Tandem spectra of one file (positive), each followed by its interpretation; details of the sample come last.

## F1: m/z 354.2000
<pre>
211.1444/100% <C11H19N2O2+ (loss of C6H9NO3)>
116.0707/74% <C5H10NO2+>
86.0965/19% <C5H12N+>
274.1798/14%
212.1479/14%
69.0701/13% <C5H9+>
70.0653/12% <C4H8N+>
107.0855/11% <C8H11+>
159.1167/11% <C12H15+ (loss of C5H13N3O5)>
81.0700/11% <C6H9+>
183.1494/10% <C10H19N2O+ (loss of C7H9NO4)>
312.1950/10%
145.1013/9% <C11H13+>
111.1168/9% <C8H15+>
93.0698/8% <C7H9+>
157.1012/8% <C12H13+ (loss of C5H15N3O5)>
147.1169/8% <C11H15+>
127.1119/8% <C8H15O+>
</pre>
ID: C17H28N3O5+; most likely C17H27N3O5 as [M+H]+. No structure assigned. Eluted at 3.4 min.

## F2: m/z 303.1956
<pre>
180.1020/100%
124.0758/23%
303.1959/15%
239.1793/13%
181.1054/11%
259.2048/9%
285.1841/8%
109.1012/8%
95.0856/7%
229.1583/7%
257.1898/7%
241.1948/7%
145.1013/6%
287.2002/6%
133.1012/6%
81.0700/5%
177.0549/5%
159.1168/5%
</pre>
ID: The ion is C19H27O3+. Much of the strong signal is not assigned to this ion. Eluted at 3.3 min.

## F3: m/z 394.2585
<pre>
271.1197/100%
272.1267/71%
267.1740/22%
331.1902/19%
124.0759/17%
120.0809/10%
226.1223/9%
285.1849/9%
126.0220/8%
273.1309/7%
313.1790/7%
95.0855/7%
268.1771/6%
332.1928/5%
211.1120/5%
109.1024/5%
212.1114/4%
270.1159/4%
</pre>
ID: C22H36NO5+; most likely C22H32O5 as [M+NH4]+. No structure assigned. Much of the strong signal is not assigned to this ion. Eluted at 3.3 min.

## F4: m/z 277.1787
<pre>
277.1793/100% <precursor>
231.1741/58% <C16H23O+ (loss of CH2O2)>
123.0805/47% <C8H11O+ (loss of C9H14O2)>
121.1012/30% <C9H13+ (loss of C8H12O3)>
109.0649/26% <C7H9O+ (loss of C10H16O2)>
213.1639/22% <C16H21+ (loss of CH2O2 + H2O)>
232.1776/12%
97.0648/12% <C6H9O+ (loss of C11H16O2)>
173.1327/11% <C13H17+ (loss of C4H8O3)>
139.1118/11% <C9H15O+ (loss of C8H10O2)>
95.0855/11% <C7H11+ (loss of C10H14O3)>
81.0700/9% <C6H9+ (loss of C11H16O3)>
149.0964/8% <C10H13O+ (loss of C7H12O2)>
167.1066/7% <C10H15O2+ (loss of C7H10O)>
157.1012/7% <C12H13+ (loss of C5H12O3)>
109.1025/7%
214.1674/6%
93.0699/6% <C7H9+ (loss of C10H16O3)>
</pre>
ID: Tentatively 13-Keto-8(14)-Podocarpen-18-oic acid, CC1(C(=O)O)CCCC2(C)C3CCC(=O)C=C3CCC12 (C17H24O3, [M+H]+). Eluted at 3.3 min.
Possible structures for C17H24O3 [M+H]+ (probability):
- 13-Keto-8(14)-Podocarpen-18-oic acid, CC1(C(=O)O)CCCC2(C)C3CCC(=O)C=C3CCC12 61%
- CC1(C(=O)O)CCC2C(CCC3=CC(=O)CCC32C)C1 4%
- CC(C)=C1CC(C)(C(=O)O)C23CCCC12CC(=O)CC3 3%
- something else 32%

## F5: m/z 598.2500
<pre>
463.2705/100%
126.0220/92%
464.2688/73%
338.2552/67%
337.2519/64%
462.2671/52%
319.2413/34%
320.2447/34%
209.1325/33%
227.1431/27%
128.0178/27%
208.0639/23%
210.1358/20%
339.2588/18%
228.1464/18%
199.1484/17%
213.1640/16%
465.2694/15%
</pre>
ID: No formula scored well. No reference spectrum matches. Eluted at 3.4 min.

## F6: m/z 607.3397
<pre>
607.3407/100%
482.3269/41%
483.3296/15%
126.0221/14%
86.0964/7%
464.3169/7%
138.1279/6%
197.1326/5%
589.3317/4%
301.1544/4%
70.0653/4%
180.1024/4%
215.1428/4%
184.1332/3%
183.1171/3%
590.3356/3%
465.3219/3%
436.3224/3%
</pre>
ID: By mass alone: 138.1279 C9H16N+, 86.0964 C5H12N+, 70.0653 C4H8N+. Often a marker: 86.0964 (leucine or isoleucine immonium); isomers are possible. Candidate ion formulas, none certain: C32H51N2O7S+, score 0.21. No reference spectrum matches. Eluted at 3.4 min.

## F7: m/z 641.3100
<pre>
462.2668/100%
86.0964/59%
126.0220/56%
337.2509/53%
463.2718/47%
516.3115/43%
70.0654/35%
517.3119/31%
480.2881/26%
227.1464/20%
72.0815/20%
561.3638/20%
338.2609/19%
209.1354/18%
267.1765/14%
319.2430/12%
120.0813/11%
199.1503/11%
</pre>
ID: By mass alone: 120.0813 C8H10N+, 86.0964 C5H12N+, 72.0815 C4H10N+, 70.0654 C4H8N+. Often a marker: 86.0964 (leucine or isoleucine immonium), 70.0654 (proline immonium); isomers are possible. No formula scored well. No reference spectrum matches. Eluted at 3.3 min.

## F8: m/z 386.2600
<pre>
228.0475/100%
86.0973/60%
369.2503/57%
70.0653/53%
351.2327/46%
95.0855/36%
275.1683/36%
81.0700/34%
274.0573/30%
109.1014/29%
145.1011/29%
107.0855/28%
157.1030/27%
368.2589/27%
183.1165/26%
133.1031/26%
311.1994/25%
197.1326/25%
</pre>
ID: By mass alone: 145.1011 C11H13+, 109.1014 C8H13+, 107.0855 C8H11+, 95.0855 C7H11+, 86.0973 C5H12N+, 81.0700 C6H9+, 70.0653 C4H8N+. Often a marker: 86.0973 (leucine or isoleucine immonium), 70.0653 (proline immonium); isomers are possible. No formula scored well. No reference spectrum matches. Eluted at 3.4 min.

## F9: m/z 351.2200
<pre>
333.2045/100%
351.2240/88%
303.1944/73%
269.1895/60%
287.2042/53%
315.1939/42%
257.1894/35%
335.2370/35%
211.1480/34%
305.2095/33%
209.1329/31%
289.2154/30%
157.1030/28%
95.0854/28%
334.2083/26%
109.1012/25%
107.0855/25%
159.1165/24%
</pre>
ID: Neutral losses: CH2O2 + H2O to 287.2042. By mass alone: 159.1165 C12H15+, 109.1012 C8H13+, 107.0855 C8H11+, 95.0854 C7H11+. No formula scored well. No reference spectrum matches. Eluted at 3.5 min.

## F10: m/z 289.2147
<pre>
166.0862/100%
189.1274/40% <C13H17O+ (loss of C6H12O)>
147.1169/28% <C11H15+ (loss of C8H14O2)>
201.1275/25% <C14H17O+ (loss of C5H12O)>
207.1379/22% <C13H19O2+ (loss of C6H10)>
93.0699/20% <C7H9+ (loss of C12H20O2)>
105.0698/18% <C8H9+ (loss of C11H20O2)>
271.2092/18%
95.0854/17% <C7H11+ (loss of C12H18O2)>
229.1948/16% <C17H25+ (loss of C2H4O2)>
111.1169/15% <C8H15+ (loss of C11H14O2)>
81.0699/15% <C6H9+>
119.0857/14% <C9H11+ (loss of C10H18O2)>
245.1531/14% <C16H21O2+ (loss of C3H8)>
227.1430/13% <C16H19O+ (loss of C3H10O)>
253.1954/13% <C19H25+ (loss of 2 H2O)>
159.1170/13% <C12H15+ (loss of C7H14O2)>
219.1376/13% <C14H19O2+ (loss of C5H10)>
</pre>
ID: Tentative composition C19H29O2+. This scan alone may not settle the call. Eluted at 3.4 min.
Possible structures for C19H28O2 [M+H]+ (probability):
- CC12CCC3C(CC=C4CC(O)CCC43C)C1CC=C2O 19%
- CC12CCCC1C1CCC3CC(=O)C(=O)CC3(C)C1CC2 8%
- Trestolone, CC1C=C2CC(=O)CCC2C2CCC3(C)C(O)CCC3C12 3%
- something else 70%

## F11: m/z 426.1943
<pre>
165.0910/100% <C10H13O2+>
301.1788/22% <C19H25O3+ (loss of C2H7NO3S)>
203.1068/18% <C13H15O2+>
126.0220/14% <C2H8NO3S+>
283.1684/14% <C19H23O2+ (loss of C2H9NO4S)>
166.0945/11%
426.1944/10% <precursor>
149.0962/8% <C10H13O+>
208.0635/8% <C7H14NO4S+>
177.0910/8% <C11H13O2+>
189.0914/8% <C12H13O2+>
205.1226/7% <C13H17O2+>
302.1818/6%
168.1017/6% <C9H14NO2+>
125.0963/5% <C8H13O+>
97.1012/5% <C7H13+>
109.1012/5% <C8H13+>
273.1884/5% <C15H29O2S+ (loss of C6H3NO4)>
</pre>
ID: C21H32NO6S+; most likely C21H31NO6S as [M+H]+. No structure assigned. Eluted at 3.4 min.

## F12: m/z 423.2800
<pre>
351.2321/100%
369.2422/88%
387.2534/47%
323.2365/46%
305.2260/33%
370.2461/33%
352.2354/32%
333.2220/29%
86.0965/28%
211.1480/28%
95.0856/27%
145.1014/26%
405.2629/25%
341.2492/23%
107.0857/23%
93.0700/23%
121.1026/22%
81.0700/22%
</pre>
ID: By mass alone: 145.1014 C11H13+, 107.0857 C8H11+, 95.0856 C7H11+, 93.0700 C7H9+, 86.0965 C5H12N+, 81.0700 C6H9+. Often a marker: 86.0965 (leucine or isoleucine immonium); isomers are possible. No formula scored well. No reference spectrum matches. Eluted at 3.3 min.

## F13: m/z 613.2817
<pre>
462.2673/100%
337.2519/51%
126.0220/43% <C2H8NO3S+>
463.2706/33%
480.2780/31%
319.2414/25%
498.2887/18% <C23H48NO6S2+ (loss of C3HNO4)>
209.1325/17%
227.1431/16% <C16H19O+>
208.0638/16% <C7H14NO4S+>
338.2553/15%
481.2814/10%
213.1638/9% <C16H21+>
199.1483/9% <C15H19+>
227.1782/7% <C17H23+>
464.2682/7% <C22H42NO7S+ (loss of C4H7NO3S)>
159.1167/7% <C12H15+>
320.2449/7%
</pre>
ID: Tentatively 3-Sulfocholyltaurine, CC(CCC(=O)NCCS(=O)(=O)O)C1CCC2C3C(O)CC4CC(OS(=O)(=O)O)CCC4(C)C3CC(O)C12C or a related isomer (C26H45NO10S2, [M+NH4]+). Class: Steroids and steroid derivatives. Eluted at 3.3 min.
Possible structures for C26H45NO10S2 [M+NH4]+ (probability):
- 3-Sulfocholyltaurine, CC(CCC(=O)NCCS(=O)(=O)O)C1CCC2C3C(O)CC4CC(OS(=O)(=O)O)CCC4(C)C3CC(O)C12C 28%
- CC(CCC(=O)NCCS(=O)(=O)O)C1CCC2C3C(OS(=O)(=O)O)CC4CC(O)CCC4(C)C3CC(O)C12C 14%
- CC(CCC(=O)NCCS(=O)(=O)O)C1CCC2C3C(O)CC4CC(O)CCC4(C)C3CC(OS(=O)(=O)O)C12C (in silico) 3%
- something else 55%

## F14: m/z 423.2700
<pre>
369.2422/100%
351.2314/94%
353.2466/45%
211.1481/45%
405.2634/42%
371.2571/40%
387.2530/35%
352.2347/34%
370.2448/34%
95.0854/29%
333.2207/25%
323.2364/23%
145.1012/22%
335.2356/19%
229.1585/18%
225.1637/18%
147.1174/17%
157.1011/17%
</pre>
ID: By mass alone: 157.1011 C12H13+, 147.1174 C11H15+, 145.1012 C11H13+, 95.0854 C7H11+. No formula scored well. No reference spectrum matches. Eluted at 3.5 min.

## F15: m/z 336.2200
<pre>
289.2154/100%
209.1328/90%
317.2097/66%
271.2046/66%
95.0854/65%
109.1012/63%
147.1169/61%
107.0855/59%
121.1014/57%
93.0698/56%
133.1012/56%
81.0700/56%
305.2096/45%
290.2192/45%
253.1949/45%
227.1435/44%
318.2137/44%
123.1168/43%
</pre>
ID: By mass alone: 147.1169 C11H15+, 133.1012 C10H13+, 123.1168 C9H15+, 121.1014 C9H13+, 109.1012 C8H13+, 107.0855 C8H11+, 95.0854 C7H11+, 93.0698 C7H9+, 81.0700 C6H9+. No formula scored well. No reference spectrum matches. Eluted at 3.4 min.

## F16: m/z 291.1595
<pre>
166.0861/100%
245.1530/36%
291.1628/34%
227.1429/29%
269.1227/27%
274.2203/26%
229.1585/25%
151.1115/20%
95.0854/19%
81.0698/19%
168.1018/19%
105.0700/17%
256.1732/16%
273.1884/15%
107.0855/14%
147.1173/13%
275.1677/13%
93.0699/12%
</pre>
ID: Tentative composition C17H23O4+. Eluted at 3.5 min.

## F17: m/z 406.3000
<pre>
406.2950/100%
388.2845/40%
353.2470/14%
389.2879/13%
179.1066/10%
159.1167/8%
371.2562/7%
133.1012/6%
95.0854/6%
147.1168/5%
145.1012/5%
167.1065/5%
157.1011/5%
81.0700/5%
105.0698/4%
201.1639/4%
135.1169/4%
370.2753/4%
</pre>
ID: By mass alone: 159.1167 C12H15+, 157.1011 C12H13+, 147.1168 C11H15+, 145.1012 C11H13+, 135.1169 C10H15+, 133.1012 C10H13+, 105.0698 C8H9+, 95.0854 C7H11+, 81.0700 C6H9+. No formula scored well. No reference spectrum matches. Eluted at 3.4 min.

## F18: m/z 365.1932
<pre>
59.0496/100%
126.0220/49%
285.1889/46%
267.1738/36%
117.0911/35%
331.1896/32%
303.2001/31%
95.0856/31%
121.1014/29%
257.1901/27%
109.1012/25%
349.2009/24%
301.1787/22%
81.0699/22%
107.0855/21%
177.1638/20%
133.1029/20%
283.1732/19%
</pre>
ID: Neutral losses: CH2O2 + H2O to 301.1787. By mass alone: 121.1014 C9H13+, 109.1012 C8H13+, 107.0855 C8H11+, 95.0856 C7H11+, 81.0699 C6H9+, 59.0496 C3H7O+. Candidate ion formulas, none certain: C16H33N2O3S2+, score 0.19. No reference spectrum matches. Eluted at 3.3 min.

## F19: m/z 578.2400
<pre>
86.0965/100% <C5H12N+>
462.2664/81% <C22H40NO9+ (loss of C4H4S2)>
126.0221/69% <C2H8NO3S+>
337.2517/63% <C24H33O+>
319.2409/33% <C24H31+>
463.2700/25%
227.1430/22% <C16H19O+>
199.1836/20%
209.1327/19% <C16H17+>
159.1166/18% <C12H15+>
208.0638/18% <C7H14NO4S+>
199.1491/17% <C15H19+>
213.1639/16% <C16H21+>
338.2550/15%
227.1781/15% <C17H23+>
108.0478/13% <C3H10NOS+>
107.0856/12% <C8H11+>
320.2446/10%
</pre>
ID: Tentatively 3-Sulfocholyltaurine, CC(CCC(=O)NCCS(=O)(=O)O)C1CCC2C3C(O)CC4CC(OS(=O)(=O)O)CCC4(C)C3CC(O)C12C or a related isomer (C26H45NO10S2, [M+H-H2O]+). Eluted at 3.4 min.
Possible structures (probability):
- 3-Sulfocholyltaurine, CC(CCC(=O)NCCS(=O)(=O)O)C1CCC2C3C(O)CC4CC(OS(=O)(=O)O)CCC4(C)C3CC(O)C12C as [M+H-H2O]+ 20%
- CC(CCC(=O)NCCS(=O)(=O)O)C1CCC2C3C(OS(=O)(=O)O)CC4CC(O)CCC4(C)C3CC(O)C12C as [M+H-H2O]+ 7%
- CC(CCC(=O)NCCS(=O)(=O)O)C1CCC2C3C(O)C=C4CC(OS(=O)(=O)O)CCC4(C)C3CCC12C as [M+H]+ 6%
- something else 67%

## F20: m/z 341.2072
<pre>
182.1176/100% <C10H16NO2+ (loss of C7H13NO3)>
114.0550/34% <C5H8NO2+>
183.1211/13%
86.0964/7% <C5H12N+>
295.2003/5% <C16H27N2O3+ (loss of CH2O2)>
126.0551/5% <C6H8NO2+>
69.0701/3%
115.0584/2%
</pre>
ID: C17H29N2O5+; most likely C17H28N2O5 as [M+H]+. No structure assigned. This scan alone may not settle the call. Eluted at 3.5 min.

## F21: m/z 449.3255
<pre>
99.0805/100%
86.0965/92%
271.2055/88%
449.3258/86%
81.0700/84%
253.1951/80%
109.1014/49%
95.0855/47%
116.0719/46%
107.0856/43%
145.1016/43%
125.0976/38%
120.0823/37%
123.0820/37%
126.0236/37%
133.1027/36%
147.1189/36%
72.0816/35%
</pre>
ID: By mass alone: 145.1016 C11H13+, 109.1014 C8H13+, 107.0856 C8H11+, 95.0855 C7H11+, 86.0965 C5H12N+, 81.0700 C6H9+, 72.0816 C4H10N+. Often a marker: 86.0965 (leucine or isoleucine immonium); isomers are possible. No formula scored well. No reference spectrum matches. Eluted at 3.2 min.

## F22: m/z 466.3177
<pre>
371.2585/100% <C24H35O3+ (loss of C2H9NO3)>
353.2470/95% <C24H33O2+ (loss of C2H11NO4)>
211.1480/57% <C16H19+>
345.1436/49%
335.2375/47% <C24H31O+ (loss of C2H13NO5)>
86.0963/40% <C5H12N+>
95.0853/40% <C7H11+>
81.0700/37% <C6H9+>
139.0504/36%
99.0813/36% <C6H11O+>
299.1377/35% <C14H21NO6+•>
118.0862/34% <C5H12NO2+>
109.1012/34% <C8H13+>
354.2513/30%
107.0856/30% <C8H11+>
372.2633/29%
271.2073/28% <C19H27O+ (loss of C7H17NO5)>
270.1978/27% <C19H26O+•>
</pre>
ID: Tentatively glycohyocholic acid, CC(CCC(=O)NCC(=O)O)C1CCC2C3C(O)C(O)C4CC(O)CCC4(C)C3CCC12C or a related isomer (C26H43NO6, [M+H]+). This scan alone may not settle the call. Eluted at 3.5 min.

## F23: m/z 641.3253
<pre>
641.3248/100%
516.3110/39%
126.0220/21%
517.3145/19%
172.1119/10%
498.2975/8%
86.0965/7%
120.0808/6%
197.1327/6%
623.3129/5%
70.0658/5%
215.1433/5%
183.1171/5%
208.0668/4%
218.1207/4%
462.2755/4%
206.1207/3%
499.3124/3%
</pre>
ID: Neutral losses: H2O to 623.3129. By mass alone: 172.1119 C12H14N+, 120.0808 C8H10N+, 86.0965 C5H12N+, 70.0658 C4H8N+. Often a marker: 120.0808 (phenylalanine immonium), 86.0965 (leucine or isoleucine immonium); isomers are possible. No formula scored well. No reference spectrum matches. Eluted at 3.5 min.

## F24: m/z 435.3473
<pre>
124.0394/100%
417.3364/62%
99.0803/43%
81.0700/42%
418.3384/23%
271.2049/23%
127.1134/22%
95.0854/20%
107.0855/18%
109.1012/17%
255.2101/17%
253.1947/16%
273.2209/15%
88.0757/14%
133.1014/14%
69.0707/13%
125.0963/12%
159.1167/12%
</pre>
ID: Neutral losses: H2O to 417.3364. By mass alone: 159.1167 C12H15+, 133.1014 C10H13+, 109.1012 C8H13+, 107.0855 C8H11+, 95.0854 C7H11+, 88.0757 C4H10NO+, 81.0700 C6H9+, 69.0707 C5H9+. No formula scored well. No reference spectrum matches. Eluted at 3.5 min.

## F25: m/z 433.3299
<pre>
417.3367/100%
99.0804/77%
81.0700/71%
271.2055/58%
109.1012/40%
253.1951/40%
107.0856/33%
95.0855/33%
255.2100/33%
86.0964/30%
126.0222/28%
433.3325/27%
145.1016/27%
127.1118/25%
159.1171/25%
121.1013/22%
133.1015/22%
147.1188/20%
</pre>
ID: By mass alone: 159.1171 C12H15+, 145.1016 C11H13+, 133.1015 C10H13+, 121.1013 C9H13+, 109.1012 C8H13+, 107.0856 C8H11+, 95.0855 C7H11+, 86.0964 C5H12N+, 81.0700 C6H9+. Often a marker: 86.0964 (leucine or isoleucine immonium); isomers are possible. No formula scored well. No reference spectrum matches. Eluted at 3.4 min.

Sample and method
Source: Mus musculus
MS platform: Q Exactive
Preparation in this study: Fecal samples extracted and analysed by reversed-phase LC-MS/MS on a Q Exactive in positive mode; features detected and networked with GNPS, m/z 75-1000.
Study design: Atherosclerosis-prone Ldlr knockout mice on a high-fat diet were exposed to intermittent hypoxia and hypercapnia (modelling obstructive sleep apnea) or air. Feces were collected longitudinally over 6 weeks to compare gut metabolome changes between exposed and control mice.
Genotype: Ldlr knockout
Time: age 14 weeks
Method: RPLC positive mode Q Exactive
Medium: high-fat diet
Health: obstructive sleep apnea model
Treatment: intermittent hypoxia and hypercapnia
Material: feces
Title: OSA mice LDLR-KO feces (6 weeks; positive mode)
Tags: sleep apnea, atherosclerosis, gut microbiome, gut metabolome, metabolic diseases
